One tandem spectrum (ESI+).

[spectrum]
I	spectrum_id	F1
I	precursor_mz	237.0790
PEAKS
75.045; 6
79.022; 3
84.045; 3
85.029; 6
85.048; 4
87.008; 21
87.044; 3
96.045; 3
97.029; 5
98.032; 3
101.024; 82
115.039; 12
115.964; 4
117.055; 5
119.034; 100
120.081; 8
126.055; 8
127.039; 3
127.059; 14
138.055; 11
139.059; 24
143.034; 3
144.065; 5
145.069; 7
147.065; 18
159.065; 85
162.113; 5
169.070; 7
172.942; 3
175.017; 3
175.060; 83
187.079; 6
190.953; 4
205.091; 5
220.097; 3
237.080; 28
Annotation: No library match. Tentative formulas, best first: C9H17O5S+ (84% of fragment height). The first would be C9H16O5S as [M+H]+. Assuming C9H17O5S+: assigned ions: 175.060 C7H11O5+, 159.065 C7H11O4+, 147.065 C6H11O4+, 145.069 C7H13OS+, 139.059 C8H11S+, 127.059 C7H11S+, 119.034 C4H7O4+, 117.055 C5H9O3+, 115.039 C5H7O3+, 101.024 C4H5O3+, 97.029 C5H5O2+, 87.008 C3H3O3+, 85.029 C4H5O2+, 75.045 C3H7O2+. Retention time: 0.7 min.

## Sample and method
Source given for the study: environmental samples
Acquired on: Q Exactive
Extract: solid-phase extraction, PPL cartridge
Setting: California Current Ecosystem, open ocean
Material: seawater dissolved organic matter
Data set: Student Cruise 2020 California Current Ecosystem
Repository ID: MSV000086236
